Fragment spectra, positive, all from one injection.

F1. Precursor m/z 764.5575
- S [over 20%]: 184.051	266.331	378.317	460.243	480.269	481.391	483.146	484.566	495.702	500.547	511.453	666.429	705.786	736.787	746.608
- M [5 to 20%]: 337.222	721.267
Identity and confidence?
Ion formula C44H79NO7P+; adduct and structure open. A better scan would help confirm this. It comes off at 55.7 min.

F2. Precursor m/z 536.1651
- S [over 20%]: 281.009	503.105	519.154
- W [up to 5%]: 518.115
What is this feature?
Reads as siloxane background ion. A better scan would help confirm this. It comes off at 53.7 min.

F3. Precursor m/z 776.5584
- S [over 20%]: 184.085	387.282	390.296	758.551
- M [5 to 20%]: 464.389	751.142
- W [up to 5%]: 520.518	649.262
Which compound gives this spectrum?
Best ion formula, uncertain: C45H79NO7P+. It comes off at 54.3 min.

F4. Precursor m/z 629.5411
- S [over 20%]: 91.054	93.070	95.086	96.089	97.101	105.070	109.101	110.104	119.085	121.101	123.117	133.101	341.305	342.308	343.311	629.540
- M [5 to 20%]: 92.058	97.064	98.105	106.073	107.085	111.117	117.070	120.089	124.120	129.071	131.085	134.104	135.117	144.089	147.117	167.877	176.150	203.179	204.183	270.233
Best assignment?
Small ions: 147.117 C11H15+, 135.117 C10H15+, 133.101 C10H13+, 123.117 C9H15+, 121.101 C9H13+, 119.085 C9H11+, 117.070 C9H9+, 111.117 C8H15+, 109.101 C8H13+, 107.085 C8H11+, 105.070 C8H9+, 97.101 C7H13+, 95.086 C7H11+, 93.070 C7H9+, 91.054 C7H7+. No confident formula. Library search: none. It comes off at 55.4 min.

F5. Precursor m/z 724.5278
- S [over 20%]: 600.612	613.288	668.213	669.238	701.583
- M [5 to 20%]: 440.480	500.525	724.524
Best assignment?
Best ion formula, uncertain: C41H75NO7P+. It comes off at 53.3 min.

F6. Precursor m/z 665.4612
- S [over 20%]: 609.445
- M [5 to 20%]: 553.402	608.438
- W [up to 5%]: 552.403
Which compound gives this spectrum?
Tentatively Tris(2,4-di-tert-butylphenyl)phosphate, CC(C)(C)c1ccc(OP(=O)(Oc2ccc(C(C)(C)C)cc2C(C)(C)C)Oc2ccc(C(C)(C)C)cc2C(C)(C)C)c(C(C)(C)C)c1 (C42H63O4P, [M+H]+). The selected precursor is its M+2 isotope peak. It comes off at 57.3 min.

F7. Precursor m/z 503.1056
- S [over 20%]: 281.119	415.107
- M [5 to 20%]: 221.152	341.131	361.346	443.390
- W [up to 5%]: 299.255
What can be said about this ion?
Reads as siloxane background ion. A better scan would help confirm this. It comes off at 53.8 min.

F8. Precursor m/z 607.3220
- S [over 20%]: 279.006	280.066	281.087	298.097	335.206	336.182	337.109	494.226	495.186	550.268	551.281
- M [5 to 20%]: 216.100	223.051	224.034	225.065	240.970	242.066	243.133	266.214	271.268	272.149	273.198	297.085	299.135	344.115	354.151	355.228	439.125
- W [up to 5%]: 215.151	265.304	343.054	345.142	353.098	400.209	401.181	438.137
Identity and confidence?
Best ion formula, uncertain: C33H51O6P2+. The selected precursor is its M+2 isotope peak. It comes off at 55.8 min.

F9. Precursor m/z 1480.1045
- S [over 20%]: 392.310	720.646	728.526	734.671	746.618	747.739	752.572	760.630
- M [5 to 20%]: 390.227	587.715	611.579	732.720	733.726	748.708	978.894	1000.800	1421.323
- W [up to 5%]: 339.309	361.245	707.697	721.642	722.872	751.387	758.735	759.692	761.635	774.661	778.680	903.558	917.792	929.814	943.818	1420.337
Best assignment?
Best ion formula, uncertain: C84H157N2O14P2+. Another ion of the same compound would help confirm this. Some main peaks are unassigned, so the spectrum may be mixed. It comes off at 57.0 min.

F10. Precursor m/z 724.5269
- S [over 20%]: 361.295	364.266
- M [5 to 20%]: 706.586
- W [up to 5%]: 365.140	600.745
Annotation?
Ion formula C41H75NO7P+; adduct and structure open. A better scan would help confirm this. It comes off at 54.3 min.

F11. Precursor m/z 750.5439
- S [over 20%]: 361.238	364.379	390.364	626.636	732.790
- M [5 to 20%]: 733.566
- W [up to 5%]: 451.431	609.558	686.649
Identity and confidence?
Ion formula C43H77NO7P+; adduct and structure open. A better scan would help confirm this. It comes off at 54.6 min.

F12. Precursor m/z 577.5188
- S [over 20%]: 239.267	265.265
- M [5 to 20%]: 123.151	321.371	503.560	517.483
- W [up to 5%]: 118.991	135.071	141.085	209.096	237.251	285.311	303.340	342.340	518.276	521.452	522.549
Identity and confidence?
Ion formula C37H69O4+; adduct and structure open. A better scan would help confirm this. It comes off at 54.6 min.

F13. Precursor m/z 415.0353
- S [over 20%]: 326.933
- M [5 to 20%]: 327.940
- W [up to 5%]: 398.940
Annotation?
Reads as inorganic or metal-containing ion. It comes off at 53.8 min.

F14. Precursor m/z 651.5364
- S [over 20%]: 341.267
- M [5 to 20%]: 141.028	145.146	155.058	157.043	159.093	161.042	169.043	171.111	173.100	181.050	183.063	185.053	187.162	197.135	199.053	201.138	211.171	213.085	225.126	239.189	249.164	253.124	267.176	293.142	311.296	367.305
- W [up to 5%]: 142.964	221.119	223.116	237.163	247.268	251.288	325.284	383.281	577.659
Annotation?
Ion formula C43H71O4+; adduct and structure open. A better scan would help confirm this. It comes off at 54.8 min.

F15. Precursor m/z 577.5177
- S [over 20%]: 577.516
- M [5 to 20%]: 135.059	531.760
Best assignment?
Ion formula C37H69O4+; adduct and structure open. A better scan would help confirm this. It comes off at 55.7 min.

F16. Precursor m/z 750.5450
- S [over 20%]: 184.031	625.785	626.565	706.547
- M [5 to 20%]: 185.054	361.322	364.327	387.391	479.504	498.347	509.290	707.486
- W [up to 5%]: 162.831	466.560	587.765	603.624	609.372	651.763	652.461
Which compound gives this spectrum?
Ion formula C43H77NO7P+; adduct and structure open. A better scan would help confirm this. It comes off at 55.6 min.

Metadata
Source: Homo sapiens
MS platform: LTQ Orbitrap Velos
Study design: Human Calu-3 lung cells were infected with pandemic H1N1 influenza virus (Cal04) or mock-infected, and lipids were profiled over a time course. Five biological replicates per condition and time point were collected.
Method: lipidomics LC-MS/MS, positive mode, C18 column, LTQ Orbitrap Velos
Extract: MPLEx chloroform/methanol, organic phase (lipids)
Strain: Calu-3
Time: 7 h
Material: cultured lung cells, lipid extract
Treatment: mock infection
Data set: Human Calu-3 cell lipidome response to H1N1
Keywords: omics, lipidomics, H7N9
Repository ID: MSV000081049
